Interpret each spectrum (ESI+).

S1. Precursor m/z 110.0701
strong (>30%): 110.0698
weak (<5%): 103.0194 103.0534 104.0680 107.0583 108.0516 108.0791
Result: Ion formula C5H8N3+; adduct and structure open. May be an in-source fragment. Observed at 8.4 min. CE 6.

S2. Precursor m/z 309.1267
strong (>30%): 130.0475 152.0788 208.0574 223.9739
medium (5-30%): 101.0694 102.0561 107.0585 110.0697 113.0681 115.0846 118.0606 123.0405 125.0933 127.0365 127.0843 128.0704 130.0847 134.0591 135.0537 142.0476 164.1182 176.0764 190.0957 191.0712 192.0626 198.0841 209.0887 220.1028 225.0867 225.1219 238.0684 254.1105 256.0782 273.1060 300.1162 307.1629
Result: Ion formula C11H21N2O8+; adduct and structure open. This scan alone may not settle the call. Observed at 8.4 min. CE 22.

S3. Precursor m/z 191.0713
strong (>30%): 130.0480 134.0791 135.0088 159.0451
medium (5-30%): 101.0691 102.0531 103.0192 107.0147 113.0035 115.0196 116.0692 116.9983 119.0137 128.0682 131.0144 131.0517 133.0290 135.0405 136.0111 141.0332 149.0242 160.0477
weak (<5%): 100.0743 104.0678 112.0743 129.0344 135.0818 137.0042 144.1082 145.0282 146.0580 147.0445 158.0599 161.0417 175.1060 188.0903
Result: Likely iron adduct ion: FeC7H19O2+. Observed at 8.5 min. CE 13.

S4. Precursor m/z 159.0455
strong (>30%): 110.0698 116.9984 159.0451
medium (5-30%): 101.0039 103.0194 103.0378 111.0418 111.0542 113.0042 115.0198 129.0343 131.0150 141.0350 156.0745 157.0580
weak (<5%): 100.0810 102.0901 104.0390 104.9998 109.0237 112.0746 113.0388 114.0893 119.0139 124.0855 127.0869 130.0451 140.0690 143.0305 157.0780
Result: Neutral losses: H2O to 141.0350, C2H4 to 131.0150, C3H6 to 116.9984, CH4S to 111.0418. Fragments with one fitting formula: 111.0542 C5H7N2O+, 110.0698 C5H8N3+. Often a marker: 110.0698 (histidine immonium); isomers are possible. Observed at 8.5 min. CE 10.

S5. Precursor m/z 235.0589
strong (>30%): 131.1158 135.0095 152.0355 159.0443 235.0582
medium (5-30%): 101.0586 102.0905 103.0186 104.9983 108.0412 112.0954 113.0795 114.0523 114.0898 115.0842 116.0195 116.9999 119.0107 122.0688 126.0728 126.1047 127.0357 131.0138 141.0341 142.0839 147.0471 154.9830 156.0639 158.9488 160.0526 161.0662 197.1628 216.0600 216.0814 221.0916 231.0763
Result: Neutral losses: C5H8O4 to 103.0186. Observed at 8.5 min. CE 16.

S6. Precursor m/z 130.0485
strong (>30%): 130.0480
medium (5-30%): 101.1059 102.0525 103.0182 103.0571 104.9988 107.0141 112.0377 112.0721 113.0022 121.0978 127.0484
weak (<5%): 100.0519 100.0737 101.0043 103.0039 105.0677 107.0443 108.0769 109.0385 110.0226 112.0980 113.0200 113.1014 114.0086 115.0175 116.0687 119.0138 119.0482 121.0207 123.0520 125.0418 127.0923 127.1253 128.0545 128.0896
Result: Tentative composition C5H8NO3+. Observed at 8.5 min. CE 8.

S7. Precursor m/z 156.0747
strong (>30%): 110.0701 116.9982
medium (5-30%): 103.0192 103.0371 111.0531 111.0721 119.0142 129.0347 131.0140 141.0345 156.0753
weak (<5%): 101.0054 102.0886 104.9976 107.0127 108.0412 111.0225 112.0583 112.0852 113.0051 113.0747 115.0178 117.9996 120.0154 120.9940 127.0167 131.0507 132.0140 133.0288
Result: Best structure, with high confidence: histidine, NC(Cc1c[nH]cn1)C(=O)O (C6H9N3O2, [M+H]+). Observed at 8.5 min. CE 10.

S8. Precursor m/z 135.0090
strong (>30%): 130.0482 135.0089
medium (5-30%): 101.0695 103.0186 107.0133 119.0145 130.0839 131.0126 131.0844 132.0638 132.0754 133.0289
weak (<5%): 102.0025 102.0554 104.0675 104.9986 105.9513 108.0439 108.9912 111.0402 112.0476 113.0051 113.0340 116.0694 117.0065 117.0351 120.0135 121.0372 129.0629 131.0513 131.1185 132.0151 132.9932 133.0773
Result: Unknown. Observed at 8.5 min. CE 8.

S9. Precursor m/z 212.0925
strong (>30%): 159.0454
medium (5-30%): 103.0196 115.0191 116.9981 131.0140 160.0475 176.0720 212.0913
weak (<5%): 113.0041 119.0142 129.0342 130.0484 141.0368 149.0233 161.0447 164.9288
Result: Neutral losses: 2 H2O to 176.0720. Ranked ion formulas (unconfirmed): C7H18NO4S+, score 0.38. Observed at 8.5 min. CE 14.5.

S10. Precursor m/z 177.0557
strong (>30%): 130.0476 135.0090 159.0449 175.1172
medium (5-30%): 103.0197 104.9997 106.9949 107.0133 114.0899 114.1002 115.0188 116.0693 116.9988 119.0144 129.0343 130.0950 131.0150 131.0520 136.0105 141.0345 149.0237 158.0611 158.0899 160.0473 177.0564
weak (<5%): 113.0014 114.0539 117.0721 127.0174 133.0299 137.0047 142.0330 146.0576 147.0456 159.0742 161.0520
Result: Likely iron adduct ion: FeC6H17O2+. Observed at 8.5 min. CE 11.7.

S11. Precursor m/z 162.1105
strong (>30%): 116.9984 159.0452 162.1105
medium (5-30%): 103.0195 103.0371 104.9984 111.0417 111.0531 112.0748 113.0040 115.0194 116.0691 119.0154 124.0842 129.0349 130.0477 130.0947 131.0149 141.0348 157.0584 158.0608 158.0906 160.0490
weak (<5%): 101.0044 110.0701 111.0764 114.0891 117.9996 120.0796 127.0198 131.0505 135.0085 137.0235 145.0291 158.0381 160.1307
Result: Neutral losses: C2H6O to 116.0691, C3H9N to 103.0371. Fragments with one fitting formula: 116.0691 C5H10NO2+. Observed at 8.5 min. CE 10.5.

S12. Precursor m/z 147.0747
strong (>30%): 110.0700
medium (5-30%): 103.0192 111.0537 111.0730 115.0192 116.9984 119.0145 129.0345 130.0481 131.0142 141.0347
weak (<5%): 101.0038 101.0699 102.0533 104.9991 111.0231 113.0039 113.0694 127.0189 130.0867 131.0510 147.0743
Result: Ion formula C5H11N2O3+; adduct and structure open. This scan alone may not settle the call. Observed at 8.5 min. CE 9.3.

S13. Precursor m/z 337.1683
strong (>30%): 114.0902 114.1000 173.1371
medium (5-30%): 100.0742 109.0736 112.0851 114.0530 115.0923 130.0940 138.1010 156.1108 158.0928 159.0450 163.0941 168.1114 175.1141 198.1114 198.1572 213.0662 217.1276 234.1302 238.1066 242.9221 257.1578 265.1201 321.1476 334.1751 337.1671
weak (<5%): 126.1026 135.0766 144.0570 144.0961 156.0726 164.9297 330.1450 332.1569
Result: Fragments with one fitting formula: 168.1114 C8H14N3O+, 138.1010 C7H12N3+, 112.0851 C5H10N3+. Observed at 8.6 min. CE 25.

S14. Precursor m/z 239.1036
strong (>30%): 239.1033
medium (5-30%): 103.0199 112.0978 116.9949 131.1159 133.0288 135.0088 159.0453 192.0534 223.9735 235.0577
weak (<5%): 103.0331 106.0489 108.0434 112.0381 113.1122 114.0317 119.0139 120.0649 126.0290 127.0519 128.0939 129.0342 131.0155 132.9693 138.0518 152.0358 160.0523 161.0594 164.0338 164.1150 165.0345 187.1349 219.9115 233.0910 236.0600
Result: Ion formula C8H19N2O4S+; adduct and structure open. Observed at 8.6 min. CE 17.

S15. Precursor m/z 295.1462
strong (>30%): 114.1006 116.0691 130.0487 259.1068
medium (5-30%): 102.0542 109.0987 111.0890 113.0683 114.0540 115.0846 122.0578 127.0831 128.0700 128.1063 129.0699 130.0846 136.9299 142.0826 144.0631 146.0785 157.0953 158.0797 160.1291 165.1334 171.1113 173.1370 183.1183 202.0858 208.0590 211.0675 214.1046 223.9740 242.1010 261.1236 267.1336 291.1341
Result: Neutral losses: C6H12O6 to 115.0846. Fragments with one fitting formula: 128.1063 C7H14NO+, 128.0700 C6H10NO2+, 116.0691 C5H10NO2+, 114.0540 C5H8NO2+, 102.0542 C4H8NO2+. Observed at 8.6 min. CE 21.

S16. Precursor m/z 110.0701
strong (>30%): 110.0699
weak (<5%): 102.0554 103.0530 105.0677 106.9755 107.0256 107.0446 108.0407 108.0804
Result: Tentative composition C5H8N3+. May be an in-source fragment. Observed at 8.6 min. CE 6.

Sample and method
Source: Homo sapiens
Instrument: Agilent 6550 QTOF
Sample metadata: method: HILIC positive mode; material: follicular fluid; fertility status: Control; sample source: Follicular fluid
Title: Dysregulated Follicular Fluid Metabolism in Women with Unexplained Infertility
